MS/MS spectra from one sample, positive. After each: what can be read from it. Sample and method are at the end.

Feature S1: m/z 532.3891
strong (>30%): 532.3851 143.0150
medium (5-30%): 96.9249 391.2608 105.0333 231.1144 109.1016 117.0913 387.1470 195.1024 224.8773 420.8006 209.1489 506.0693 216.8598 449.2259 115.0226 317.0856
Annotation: Fragments with one fitting formula: 117.0913 C6H13O2+, 109.1016 C8H13+. It comes off at 8.1 min.

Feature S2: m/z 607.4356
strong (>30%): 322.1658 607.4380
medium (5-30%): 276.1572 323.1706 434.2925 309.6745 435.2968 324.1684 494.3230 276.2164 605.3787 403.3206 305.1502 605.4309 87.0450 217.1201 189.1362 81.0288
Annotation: Fragments with one fitting formula: 87.0450 C4H7O2+. It comes off at 10.2 min.

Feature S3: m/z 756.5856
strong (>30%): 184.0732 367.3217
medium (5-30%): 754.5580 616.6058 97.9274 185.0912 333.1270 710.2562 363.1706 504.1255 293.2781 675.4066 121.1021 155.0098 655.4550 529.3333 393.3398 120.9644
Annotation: Ion formula probably C43H83NO7P+. A better scan would help confirm this. It comes off at 9.2 min.
Peak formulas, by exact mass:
- 121.1021 C9H13+
- 155.0098 C3H8O5P+
- 184.0732 C5H15NO4P+
- 363.1706 C20H28O4P+
- 367.3217 C23H43O3+
- 393.3398 C28H43N+•
- 616.6058 C41H78NO2+ (C2H5O5P lost)

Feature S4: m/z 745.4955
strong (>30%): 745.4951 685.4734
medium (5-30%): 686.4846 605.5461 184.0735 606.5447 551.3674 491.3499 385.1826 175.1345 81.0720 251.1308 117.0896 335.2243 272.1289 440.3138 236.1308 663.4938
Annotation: Losses from the precursor: C2H4O2 to 685.4734. It comes off at 9.7 min.

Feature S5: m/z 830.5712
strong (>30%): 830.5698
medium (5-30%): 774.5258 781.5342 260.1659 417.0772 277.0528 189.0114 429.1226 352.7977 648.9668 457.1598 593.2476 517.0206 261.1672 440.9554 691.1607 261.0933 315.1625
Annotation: Ion formula probably C46H82NNaO8P+. A better scan would help confirm this. It comes off at 11.3 min.

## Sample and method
Sample origin: Mus musculus
Acquired on: maXis
Extract: ethanol-water (9:1)
Genotype: specific pathogen free
Method: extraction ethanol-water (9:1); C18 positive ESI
Health: healthy
Sex: female
Data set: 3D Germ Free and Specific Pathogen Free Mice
